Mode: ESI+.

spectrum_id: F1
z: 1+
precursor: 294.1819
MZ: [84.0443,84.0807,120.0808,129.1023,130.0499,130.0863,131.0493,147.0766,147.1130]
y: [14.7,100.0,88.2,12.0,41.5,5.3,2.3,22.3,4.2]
annotation: ["C4H6NO+","C5H10N+","C8H10N+ loss of C7H14N2O3","C6H13N2O+ loss of C9H11NO2","C5H8NO3+ loss of C10H16N2","C6H12NO2+ loss of C9H12N2O",null,"C5H11N2O3+ loss of C10H13N","C6H15N2O2+ loss of C9H9NO"]
Result: [M+H]+ of C15H23N3O3; a weak lead is phenylalanyllysine, NCCCCC(NC(=O)C(N)Cc1ccccc1)C(=O)O or something close to it. Class: Carboxylic acids and derivatives. Estimated probability 0.50. It comes off at 1.5 min.
Candidates for C15H23N3O3 [M+H]+, with the chance of each: phenylalanyllysine, NCCCCC(NC(=O)C(N)Cc1ccccc1)C(=O)O: 39% | Lysylphenylalanine, NCCCCC(N)C(=O)NC(Cc1ccccc1)C(=O)O: 25% | NC(CCCCNC(=O)C(N)Cc1ccccc1)C(=O)O: 3% | something else: 33%

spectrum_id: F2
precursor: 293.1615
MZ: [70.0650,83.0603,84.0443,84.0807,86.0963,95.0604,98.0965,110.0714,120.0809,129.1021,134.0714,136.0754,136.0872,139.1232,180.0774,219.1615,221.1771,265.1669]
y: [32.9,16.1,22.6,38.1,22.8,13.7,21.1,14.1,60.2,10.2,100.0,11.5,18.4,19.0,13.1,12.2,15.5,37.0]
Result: Losses from the precursor: CO to 265.1669, C2H2O3 to 219.1615. Fragments with one fitting formula: 139.1232 C8H15N2+, 136.0754 C8H10NO+, 134.0714 C7H8N3+, 129.1021 C6H13N2O+, 120.0809 C8H10N+, 110.0714 C5H8N3+, 98.0965 C6H12N+, 95.0604 C5H7N2+, 86.0963 C5H12N+, 84.0807 C5H10N+, 84.0443 C4H6NO+, 83.0603 C4H7N2+, 70.0650 C4H8N+. Commonly read as 120.0809 (phenylalanine immonium), 86.0963 (leucine or isoleucine immonium), 84.0807 (lysine or pipecolate immonium), though other structures fit. Formula candidates: C14H21N4O3+ (score 0.47, explains 96%). It comes off at 1.5 min.

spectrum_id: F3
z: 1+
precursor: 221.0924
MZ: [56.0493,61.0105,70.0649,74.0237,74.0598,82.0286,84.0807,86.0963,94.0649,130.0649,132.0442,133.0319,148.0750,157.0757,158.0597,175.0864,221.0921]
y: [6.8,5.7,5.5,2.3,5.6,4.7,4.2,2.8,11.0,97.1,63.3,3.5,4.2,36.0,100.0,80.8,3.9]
annotation: ["C3H6N+ loss of C8H7NO3",null,"C4H8N+ loss of C7H5NO3",null,"C3H8NO+ loss of C8H5NO2","C4H4NO+ loss of C7H9NO2","C5H10N+ loss of C6H3NO3",null,"C6H8N+ loss of C5H5NO3","C9H8N+ loss of C2H5NO3","C8H6NO+ loss of C3H7NO2",null,"C9H10NO+ loss of C2H3NO2","C10H9N2+ loss of CH2O2 + H2O","C10H8NO+ loss of CH5NO2","C10H11N2O+ loss of CH2O2","precursor"]
Result: Tentatively Oxindolylalanine, NC(CC1C(=O)Nc2ccccc21)C(=O)O (C11H12N2O3, [M+H]+). Estimated probability 0.53. It comes off at 1.4 min.
Candidates for C11H12N2O3 [M+H]+, with the chance of each: Oxindolylalanine, NC(CC1C(=O)Nc2ccccc21)C(=O)O: 53% | O=C(O)C1CC2c3ccccc3NOC2N1: 4% | 2-(3-amino-2-oxo-3,4-dihydro-1H-quinolin-4-yl)acetic acid, NC1C(=O)Nc2ccccc2C1CC(=O)O: 4% | O=C(O)C1CC2(O)c3ccccc3NC2N1: 3% | something else: 36%

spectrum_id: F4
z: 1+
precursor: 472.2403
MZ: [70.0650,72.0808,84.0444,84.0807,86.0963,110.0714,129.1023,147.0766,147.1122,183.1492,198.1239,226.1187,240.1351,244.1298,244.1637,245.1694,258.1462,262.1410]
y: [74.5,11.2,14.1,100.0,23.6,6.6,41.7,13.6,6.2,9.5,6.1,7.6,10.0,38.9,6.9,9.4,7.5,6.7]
annotation: ["C4H8N+","C4H10N+","C4H6NO+","C5H10N+","C5H12N+","C5H8N3+","C6H13N2O+","C5H11N2O3+","C6H15N2O2+","C10H19N2O+","C9H16N3O2+","C10H16N3O3+","C11H18N3O3+","C10H18N3O4+",null,null,null,null]
Result: Best ion formula, uncertain: C20H34N5O8+. This scan alone may not settle the call. Estimated probability 0.75. It comes off at 1.7 min.

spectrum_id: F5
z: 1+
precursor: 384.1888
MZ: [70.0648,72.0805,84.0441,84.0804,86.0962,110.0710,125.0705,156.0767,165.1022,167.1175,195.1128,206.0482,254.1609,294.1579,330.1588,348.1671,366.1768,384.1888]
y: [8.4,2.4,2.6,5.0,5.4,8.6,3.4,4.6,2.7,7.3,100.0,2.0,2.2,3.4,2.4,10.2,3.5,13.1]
annotation: ["C4H8N+",null,null,"C5H10N+","C5H12N+","C5H8N3+",null,"C6H10N3O2+",null,"C9H15N2O+","C10H15N2O2+ loss of C6H11N3O4",null,null,null,null,"C16H22N5O4+ loss of 2 H2O",null,"precursor"]
Result: Best ion formula, uncertain: C16H26N5O6+. Another ion of the same compound would help confirm this. Estimated probability 0.63. It comes off at 1.5 min.

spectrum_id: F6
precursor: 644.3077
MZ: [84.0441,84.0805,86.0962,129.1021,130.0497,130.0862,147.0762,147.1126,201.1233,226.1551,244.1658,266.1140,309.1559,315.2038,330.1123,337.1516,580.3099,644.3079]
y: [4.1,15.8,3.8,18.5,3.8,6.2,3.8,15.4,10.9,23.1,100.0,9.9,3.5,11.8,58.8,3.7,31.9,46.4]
annotation: ["C4H6NO+","C5H10N+",null,"C6H13N2O+",null,"C6H12NO2+",null,"C6H15N2O2+","C9H17N2O3+","C11H20N3O2+","C11H22N3O3+",null,null,null,null,null,null,"precursor"]
Result: Best ion formula, uncertain: C27H46N7O9S+. Estimated probability 0.68. It comes off at 1.7 min.

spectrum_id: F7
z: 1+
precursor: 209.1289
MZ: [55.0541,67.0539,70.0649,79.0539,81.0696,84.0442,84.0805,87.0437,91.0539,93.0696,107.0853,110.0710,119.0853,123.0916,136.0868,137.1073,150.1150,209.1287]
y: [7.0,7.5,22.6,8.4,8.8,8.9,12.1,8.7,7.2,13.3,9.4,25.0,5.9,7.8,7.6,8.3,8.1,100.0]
annotation: ["C4H7+ loss of C7H10N2O2","C5H7+ loss of C6H10N2O2","C4H8N+ loss of C7H9NO2","C6H7+ loss of C5H10N2O2","C6H9+ loss of C5H8N2O2","C4H6NO+ loss of C7H11NO","C5H10N+ loss of C6H7NO2","C4H7O2+ loss of C7H10N2","C7H7+ loss of C4H10N2O2","C7H9+ loss of C4H8N2O2","C8H11+ loss of C3H6N2O2",null,"C9H11+ loss of C2H6N2O2","C7H11N2+ loss of C4H6O2",null,"C8H13N2+ loss of C3H4O2","C9H14N2+•","precursor"]
Result: The ion is C11H17N2O2+. This scan alone may not settle the call. Estimated probability 0.94. It comes off at 1.6 min.

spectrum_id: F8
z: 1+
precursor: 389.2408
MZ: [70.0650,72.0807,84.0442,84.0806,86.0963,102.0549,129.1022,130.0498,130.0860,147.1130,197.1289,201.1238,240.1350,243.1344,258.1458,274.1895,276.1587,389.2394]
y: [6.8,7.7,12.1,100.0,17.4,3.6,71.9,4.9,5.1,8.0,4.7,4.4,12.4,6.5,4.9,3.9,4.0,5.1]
annotation: ["C4H8N+","C4H10N+","C4H6NO+","C5H10N+","C5H12N+",null,"C6H13N2O+","C5H8NO3+","C6H12NO2+","C6H15N2O2+","C10H17N2O2+ loss of C7H16N2O4","C9H17N2O3+ loss of C8H16N2O3","C11H18N3O3+ loss of C6H15NO3","C11H19N2O4+ loss of C6H14N2O2",null,null,"C16H22NO3+ loss of CH11N3O3","precursor"]
Result: C17H33N4O6+; most likely C17H32N4O6 as [M+H]+. No structure assigned. Estimated probability 0.99. It comes off at 1.4 min.
Candidates for C17H32N4O6 [M+H]+, with the chance of each: Lys-Glu-Ile, CCC(C)C(NC(=O)C(CCC(=O)O)NC(=O)C(N)CCCCN)C(=O)O: 8% | Lys-Glu-Leu, CC(C)CC(NC(=O)C(CCC(=O)O)NC(=O)C(N)CCCCN)C(=O)O: 8% | something else: 84%

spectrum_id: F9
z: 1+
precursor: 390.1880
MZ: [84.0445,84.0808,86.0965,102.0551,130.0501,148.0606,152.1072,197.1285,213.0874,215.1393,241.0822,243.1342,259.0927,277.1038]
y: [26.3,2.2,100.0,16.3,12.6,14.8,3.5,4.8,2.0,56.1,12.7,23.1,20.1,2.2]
annotation: ["C4H6NO+",null,"C5H12N+","C4H8NO2+","C5H8NO3+","C5H10NO4+",null,"C10H17N2O2+ loss of C6H11NO6",null,"C10H19N2O3+ loss of C6H9NO5","C10H13N2O5+ loss of C6H15NO3","C11H19N2O4+ loss of C5H9NO4","C10H15N2O6+ loss of C6H13NO2",null]
Result: [M+H]+ of C16H27N3O8; a weak lead is Leu-Glu-Glu, CC(C)CC(N)C(=O)NC(CCC(=O)O)C(=O)NC(CCC(=O)O)C(=O)O or something close to it. Class: Polypeptides. Estimated probability 0.52. It comes off at 1.7 min.
Candidates for C16H27N3O8 [M+H]+, with the chance of each: Leu-Glu-Glu, CC(C)CC(N)C(=O)NC(CCC(=O)O)C(=O)NC(CCC(=O)O)C(=O)O: 40% | Ile-Glu-Glu, CCC(C)C(N)C(=O)NC(CCC(=O)O)C(=O)NC(CCC(=O)O)C(=O)O: 6% | something else: 54%

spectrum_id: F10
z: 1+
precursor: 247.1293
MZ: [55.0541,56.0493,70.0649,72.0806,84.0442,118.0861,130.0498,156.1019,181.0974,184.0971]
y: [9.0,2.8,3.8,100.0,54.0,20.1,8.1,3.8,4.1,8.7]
annotation: ["C4H7+ loss of C6H12N2O5",null,null,"C4H10N+ valine immonium","C4H6NO+ loss of C6H13NO4","C5H12NO2+ (piece *NC(C(=O)O)C(C)C)","C5H8NO3+ (piece *C(=O)CCC(N)C(=O)O)",null,"C9H13N2O2+ loss of CH6O3","C9H14NO3+ loss of CH5NO2"]
Result: Likely gamma-glutamylvaline, CC(C)C(NC(=O)CCC(N)C(=O)O)C(=O)O (C10H18N2O5, [M+H]+). Class: Carboxylic acids and derivatives. Estimated probability 0.71. It comes off at 1.7 min.
Candidates for C10H18N2O5 [M+H]+, with the chance of each: gamma-glutamylvaline, CC(C)C(NC(=O)CCC(N)C(=O)O)C(=O)O: 71% | 2-amino-5-[[(1S)-1-carboxybutyl]amino]-5-oxopentanoic acid, CCCC(NC(=O)CCC(N)C(=O)O)C(=O)O: 4% | something else: 25%

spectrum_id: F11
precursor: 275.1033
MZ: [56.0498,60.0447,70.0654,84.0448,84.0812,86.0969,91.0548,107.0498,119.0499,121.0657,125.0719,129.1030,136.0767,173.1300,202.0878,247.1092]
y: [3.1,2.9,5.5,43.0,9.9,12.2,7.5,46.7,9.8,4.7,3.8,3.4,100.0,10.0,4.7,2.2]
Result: Best ion formula, uncertain: C14H15N2O4+. It comes off at 1.6 min.

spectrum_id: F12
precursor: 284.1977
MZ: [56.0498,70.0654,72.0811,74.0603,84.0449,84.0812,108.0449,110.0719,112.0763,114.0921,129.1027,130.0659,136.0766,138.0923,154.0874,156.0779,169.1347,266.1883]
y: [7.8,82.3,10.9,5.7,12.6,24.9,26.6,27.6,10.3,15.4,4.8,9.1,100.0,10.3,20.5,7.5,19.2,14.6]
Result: Fragments with one fitting formula: 112.0763 C6H10NO+, 108.0449 C6H6NO+, 84.0812 C5H10N+, 84.0449 C4H6NO+, 74.0603 C3H8NO+, 72.0811 C4H10N+, 70.0654 C4H8N+, 56.0498 C3H6N+. Commonly read as 84.0812 (lysine or pipecolate immonium), 70.0654 (proline immonium), though other structures fit. It comes off at 1.5 min.

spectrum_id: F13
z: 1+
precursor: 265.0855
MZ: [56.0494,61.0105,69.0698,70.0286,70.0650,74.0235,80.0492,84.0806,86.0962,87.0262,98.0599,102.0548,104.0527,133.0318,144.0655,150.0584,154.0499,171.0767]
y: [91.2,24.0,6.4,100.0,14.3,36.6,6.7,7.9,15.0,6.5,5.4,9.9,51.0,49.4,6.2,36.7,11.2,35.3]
annotation: ["C3H6N+","C2H5S+","C5H9+ loss of C4H8N2O5S","C3H4NO+ loss of C6H13NO4S","C4H8N+ loss of C5H9NO5S","C2H4NO2+ loss of C7H13NO3S","C5H6N+ loss of C4H11NO5S","C5H10N+ loss of C4H7NO5S","C5H12N+ loss of C4H5NO5S","C4H7S+ loss of C5H10N2O5","C5H8NO+ loss of C4H9NO4S","C4H8NO2+ loss of C5H9NO3S","C4H10NS+ loss of C5H7NO5","C5H9O2S+ loss of C4H8N2O3","C6H10NO3+ loss of C3H7NO2S","C5H12NO2S+ loss of C4H5NO3","C7H8NO3+ loss of C2H9NO2S","C7H11N2O3+ loss of C2H6O2S"]
Result: Tentatively CSCCC(NC(=O)CC(N)C(=O)O)C(=O)O (C9H16N2O5S, [M+H]+). Class: Peptidomimetics. Estimated probability 0.68. It comes off at 1.4 min.
Candidates for C9H16N2O5S [M+H]+, with the chance of each: CSCCC(NC(=O)CC(N)C(=O)O)C(=O)O: 68% | Asp-Met, CSCCC(NC(=O)C(N)CC(=O)O)C(=O)O: 4% | something else: 28%

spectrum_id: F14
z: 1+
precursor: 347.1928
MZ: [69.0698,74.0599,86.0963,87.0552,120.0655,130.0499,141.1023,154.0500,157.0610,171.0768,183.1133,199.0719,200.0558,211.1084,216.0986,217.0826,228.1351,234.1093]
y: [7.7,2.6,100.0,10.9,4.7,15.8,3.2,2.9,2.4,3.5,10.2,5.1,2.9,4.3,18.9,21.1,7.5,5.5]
annotation: ["C5H9+",null,"C5H12N+","C3H7N2O+","C4H10NO3+","C5H8NO3+",null,null,null,null,"C9H15N2O2+ loss of C5H12N2O4","C8H11N2O4+ loss of C6H16N2O2",null,"C10H15N2O3+ loss of C4H12N2O3","C8H14N3O4+ loss of C6H13NO2","C8H13N2O5+ loss of C6H14N2O",null,"C8H16N3O5+ loss of C6H11NO"]
Result: [M+H]+ of C14H26N4O6; a weak lead is Ile-Asn-Thr, CCC(C)C(N)C(=O)NC(CC(N)=O)C(=O)NC(C(=O)O)C(C)O or something close to it. Class: Polypeptides. Estimated probability 0.52. It comes off at 1.6 min.
Candidates for C14H26N4O6 [M+H]+, with the chance of each: Ile-Asn-Thr, CCC(C)C(N)C(=O)NC(CC(N)=O)C(=O)NC(C(=O)O)C(C)O: 42% | Leu-Asn-Thr, CC(C)CC(N)C(=O)NC(CC(N)=O)C(=O)NC(C(=O)O)C(C)O: 7% | something else: 51%

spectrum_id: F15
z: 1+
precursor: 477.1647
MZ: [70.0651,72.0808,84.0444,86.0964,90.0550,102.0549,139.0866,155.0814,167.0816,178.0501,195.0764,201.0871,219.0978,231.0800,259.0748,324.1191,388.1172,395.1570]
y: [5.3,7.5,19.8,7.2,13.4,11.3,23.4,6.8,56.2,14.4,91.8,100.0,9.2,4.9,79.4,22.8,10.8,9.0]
annotation: ["C4H8N+","C4H10N+","C4H6NO+","C5H12N+","C3H8NO2+","C4H8NO2+","C7H11N2O+","C7H11N2O2+","C8H11N2O2+","C9H8NO3+","C9H11N2O3+","C8H13N2O4+","C8H15N2O5+",null,null,"C14H18N3O6+ loss of C4H11NO3S","C15H22N3O7S+ loss of C3H7NO2","C17H23N4O7+ loss of CH6O2S"]
Result: C18H29N4O9S+; most likely C18H28N4O9S as [M+H]+. No structure assigned. Estimated probability 0.82. It comes off at 1.5 min.
Candidates for C18H28N4O9S [M+H]+, with the chance of each: CC(NC(=O)C(CCC(=O)O)NC(=O)C(CCS(C)=O)NC(=O)C1CCC(=O)N1)C(=O)O (in silico): 10% | something else: 90%

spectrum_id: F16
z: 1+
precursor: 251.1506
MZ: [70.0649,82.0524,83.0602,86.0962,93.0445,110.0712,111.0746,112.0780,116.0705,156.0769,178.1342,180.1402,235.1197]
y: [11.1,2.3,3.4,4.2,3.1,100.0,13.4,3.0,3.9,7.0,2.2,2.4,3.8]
annotation: ["C4H8N+ loss of C8H11N3O2",null,null,"C5H12N+ loss of C7H7N3O2",null,"C5H8N3+ loss of C7H11NO2",null,null,null,"C6H10N3O2+ loss of C6H9N",null,null,null]
Result: Best ion formula, uncertain: C12H19N4O2+. Class: Carboxylic acids and derivatives. Estimated probability 0.82. It comes off at 1.5 min.

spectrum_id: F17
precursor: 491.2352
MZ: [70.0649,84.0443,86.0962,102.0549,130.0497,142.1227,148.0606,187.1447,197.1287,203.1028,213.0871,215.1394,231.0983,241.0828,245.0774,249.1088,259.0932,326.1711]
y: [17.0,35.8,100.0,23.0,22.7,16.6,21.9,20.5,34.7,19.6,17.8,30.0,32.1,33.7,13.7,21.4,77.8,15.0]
annotation: ["C4H8N+","C4H6NO+","C5H12N+","C4H8NO2+","C5H8NO3+","C8H16NO+","C5H10NO4+","C9H19N2O2+","C10H17N2O2+","C8H15N2O4+","C9H13N2O4+","C10H19N2O3+","C9H15N2O5+","C10H13N2O5+","C9H13N2O6+","C9H17N2O6+","C10H15N2O6+","C15H24N3O5+ loss of C5H11NO5"]
Result: Best ion formula, uncertain: C20H35N4O10+. Estimated probability 0.83. It comes off at 1.6 min.

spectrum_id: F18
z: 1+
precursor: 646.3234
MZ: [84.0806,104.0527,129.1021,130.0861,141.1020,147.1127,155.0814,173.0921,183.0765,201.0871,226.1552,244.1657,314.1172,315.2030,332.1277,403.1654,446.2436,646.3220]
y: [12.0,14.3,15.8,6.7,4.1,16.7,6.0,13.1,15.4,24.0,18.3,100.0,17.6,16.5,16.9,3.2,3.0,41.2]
annotation: ["C5H10N+","C4H10NS+","C6H13N2O+","C6H12NO2+","C7H13N2O+","C6H15N2O2+","C7H11N2O2+","C7H13N2O3+","C8H11N2O3+","C8H13N2O4+","C11H20N3O2+","C11H22N3O3+",null,"C14H27N4O4+",null,null,null,"precursor"]
Result: Likely CSCCC(NC(=O)C(C)NC(=O)C(N)CCC(=O)O)C(=O)NC(C)C(=O)N1CCCC1C(=O)NC(CCCCN)C(=O)O or a close isomer (C27H47N7O9S, [M+H]+). Estimated probability 0.70. It comes off at 1.6 min.
Candidates for C27H47N7O9S [M+H]+, with the chance of each: CSCCC(NC(=O)C(C)NC(=O)C(N)CCC(=O)O)C(=O)NC(C)C(=O)N1CCCC1C(=O)NC(CCCCN)C(=O)O: 70% | something else: 30%

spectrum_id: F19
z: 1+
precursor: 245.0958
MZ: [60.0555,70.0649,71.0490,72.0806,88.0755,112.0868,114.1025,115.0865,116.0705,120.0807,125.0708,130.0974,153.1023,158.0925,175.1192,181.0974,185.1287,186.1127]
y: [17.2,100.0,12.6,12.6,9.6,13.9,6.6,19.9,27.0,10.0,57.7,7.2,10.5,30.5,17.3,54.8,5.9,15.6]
annotation: [null,"C4H8N+ loss of C6H9NO3S","C4H7O+ loss of C6H10N2O2S","C4H10N+ loss of C6H7NO3S","C4H10NO+ loss of C6H7NO2S",null,null,"C5H11N2O+ loss of C5H6O2S","C5H10NO2+ loss of C5H7NOS","C8H10N+ loss of C2H7NO3S","C6H9N2O+ loss of C4H8O2S",null,"C8H13N2O+ loss of C2H4O2S",null,null,"C9H13N2O2+ loss of CH4OS","C9H17N2O2+ loss of COS","C9H16NO3+ loss of CHNS"]
Result: [M+H]+ of C10H16N2O3S; a weak lead is Cyclo(L-Pro-OMet), C[S+]([O-])CCC1NC(=O)C2CCCN2C1=O or something close to it. Class: Carboxylic acids and derivatives. This scan alone may not settle the call. Estimated probability 0.51. It comes off at 1.5 min.
Candidates for C10H16N2O3S [M+H]+, with the chance of each: Cyclo(L-Pro-OMet), C[S+]([O-])CCC1NC(=O)C2CCCN2C1=O: 51% | something else: 49%

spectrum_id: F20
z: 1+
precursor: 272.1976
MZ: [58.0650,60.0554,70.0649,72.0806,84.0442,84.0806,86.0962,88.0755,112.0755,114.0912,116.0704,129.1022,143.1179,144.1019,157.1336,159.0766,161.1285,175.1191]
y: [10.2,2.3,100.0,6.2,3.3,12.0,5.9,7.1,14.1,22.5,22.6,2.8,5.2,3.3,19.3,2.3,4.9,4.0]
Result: Fragments with one fitting formula: 157.1336 C8H17N2O+, 143.1179 C7H15N2O+, 116.0704 C5H10NO2+, 114.0912 C6H12NO+, 112.0755 C6H10NO+, 88.0755 C4H10NO+, 86.0962 C5H12N+, 84.0806 C5H10N+, 72.0806 C4H10N+, 70.0649 C4H8N+, 58.0650 C3H8N+. Commonly read as 70.0649 (proline immonium), though other structures fit. Formula candidates: C13H26N3O3+ (score 0.49, explains 97%). It comes off at 1.7 min.

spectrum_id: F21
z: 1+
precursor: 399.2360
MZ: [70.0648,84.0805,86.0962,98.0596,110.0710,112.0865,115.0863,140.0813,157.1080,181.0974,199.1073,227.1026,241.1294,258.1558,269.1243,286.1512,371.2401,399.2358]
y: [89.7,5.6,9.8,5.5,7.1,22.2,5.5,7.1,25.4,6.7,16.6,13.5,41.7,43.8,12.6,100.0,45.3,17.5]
annotation: ["C4H8N+","C5H10N+","C5H12N+","C5H8NO+","C5H8N3+","C5H10N3+","C5H11N2O+","C6H10N3O+","C6H13N4O+","C9H13N2O2+","C9H15N2O3+","C10H15N2O4+ loss of C7H16N4O","C10H17N4O3+ loss of C7H14N2O2","C10H20N5O3+ loss of C7H11NO2","C11H17N4O4+ loss of C6H14N2O","C11H20N5O4+ loss of C6H11NO","C16H31N6O4+ loss of CO","precursor"]
Result: Best ion formula, uncertain: C17H31N6O5+. Estimated probability 0.54. It comes off at 1.5 min.

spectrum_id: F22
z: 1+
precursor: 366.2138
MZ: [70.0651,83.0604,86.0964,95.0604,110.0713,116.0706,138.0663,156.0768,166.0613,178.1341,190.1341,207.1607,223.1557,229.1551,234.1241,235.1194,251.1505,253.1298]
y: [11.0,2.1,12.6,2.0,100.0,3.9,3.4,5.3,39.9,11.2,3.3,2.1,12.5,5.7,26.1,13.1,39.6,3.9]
annotation: ["C4H8N+",null,"C5H12N+",null,"C5H8N3+",null,null,"C6H10N3O2+","C7H8N3O2+","C10H16N3+ loss of C7H12N2O4",null,null,"C11H19N4O+ loss of C6H9NO3","C11H21N2O3+ loss of C6H7N3O","C12H16N3O2+ loss of C5H12N2O2","C11H15N4O2+ loss of C6H13NO2","C12H19N4O2+ loss of C5H9NO2",null]
Result: [M+H]+ of C17H27N5O4; a weak lead is CC(C)CC(N)C(=O)NC(Cc1cnc[nH]1)C(=O)N1CCCC1C(=O)O or something close to it. Estimated probability 0.53. It comes off at 1.5 min.
Candidates for C17H27N5O4 [M+H]+, with the chance of each: CC(C)CC(N)C(=O)NC(Cc1cnc[nH]1)C(=O)N1CCCC1C(=O)O: 37% | CCC(C)C(N)C(=O)NC(Cc1cnc[nH]1)C(=O)N1CCCC1C(=O)O: 17% | something else: 46%

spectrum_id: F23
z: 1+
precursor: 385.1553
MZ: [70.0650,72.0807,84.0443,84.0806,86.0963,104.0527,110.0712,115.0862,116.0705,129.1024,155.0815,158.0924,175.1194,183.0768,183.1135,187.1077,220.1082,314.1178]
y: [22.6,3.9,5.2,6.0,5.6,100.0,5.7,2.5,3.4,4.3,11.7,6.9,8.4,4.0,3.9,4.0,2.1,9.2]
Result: Fragments with one fitting formula: 158.0924 C6H12N3O2+, 155.0815 C7H11N2O2+, 110.0712 C5H8N3+, 86.0963 C5H12N+, 84.0806 C5H10N+, 84.0443 C4H6NO+, 70.0650 C4H8N+. Commonly read as 70.0650 (proline immonium), though other structures fit. It comes off at 1.6 min.

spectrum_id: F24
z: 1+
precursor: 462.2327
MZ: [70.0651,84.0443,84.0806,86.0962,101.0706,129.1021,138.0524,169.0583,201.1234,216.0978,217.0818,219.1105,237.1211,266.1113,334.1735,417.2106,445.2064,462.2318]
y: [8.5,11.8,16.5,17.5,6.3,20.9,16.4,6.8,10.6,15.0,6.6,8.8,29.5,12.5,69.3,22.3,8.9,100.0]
annotation: ["C4H8N+","C4H6NO+","C5H10N+","C5H12N+","C4H9N2O+","C6H13N2O+","C5H9NNaO2+","C5H10N2NaO3+","C9H17N2O3+","C8H14N3O4+","C8H13N2O5+","C10H16N2NaO2+","C10H18N2NaO3+","C10H17N3NaO4+ loss of C10H16N2O2","C15H25N3NaO4+ loss of C5H8N2O2","C19H30N4NaO5+ loss of CH3NO","C20H30N4NaO6+ loss of NH3","precursor"]
Result: C20H33N5NaO6+; most likely C20H33N5O6 as [M+Na]+. No structure assigned. This scan alone may not settle the call. Estimated probability 0.84. It comes off at 1.7 min.
Candidates for C20H33N5O6 [M+Na]+, with the chance of each: CC(C)C(NC(=O)C1CCCN1)C(=O)N1CCCC1C(=O)NC(CCC(N)=O)C(=O)O (in silico): 11% | something else: 89%

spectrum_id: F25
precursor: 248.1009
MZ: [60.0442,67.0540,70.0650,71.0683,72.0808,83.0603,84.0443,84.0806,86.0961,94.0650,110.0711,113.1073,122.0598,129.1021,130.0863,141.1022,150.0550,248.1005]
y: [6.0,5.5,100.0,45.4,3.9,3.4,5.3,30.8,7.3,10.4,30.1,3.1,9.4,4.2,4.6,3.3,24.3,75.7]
annotation: ["C2H6NO+ loss of C8H9N2NaO2","C5H7+ loss of C5H8N3NaO3","C4H8N+ loss of C6H7N2NaO3",null,null,null,"C4H6NO+ loss of C6H9N2NaO2","C5H10N+ loss of C5H5N2NaO3","C5H12N+ loss of C5H3N2NaO3","C6H8N+ loss of C4H7N2NaO3","C5H8N3+ loss of C5H7NaO3",null,"C7H8NO+ loss of C3H7N2NaO2","C6H13N2O+ loss of C4H2NNaO2","C6H12NO2+ loss of C4H3N2NaO",null,"C8H8NO2+ loss of C2H7N2NaO","precursor"]
Result: C10H15N3NaO3+; most likely C10H15N3O3 as [M+Na]+. No structure assigned. Class: Carboxylic acids and derivatives. Another ion of the same compound would help confirm this. Estimated probability 0.81. It comes off at 1.5 min.

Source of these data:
Sample origin: Escherichia coli
MS platform: Orbitrap ID-X
Run details: method: Orbitrap ID-X LC-MS/MS; medium: LB; extract: methanol pellet extraction
Project: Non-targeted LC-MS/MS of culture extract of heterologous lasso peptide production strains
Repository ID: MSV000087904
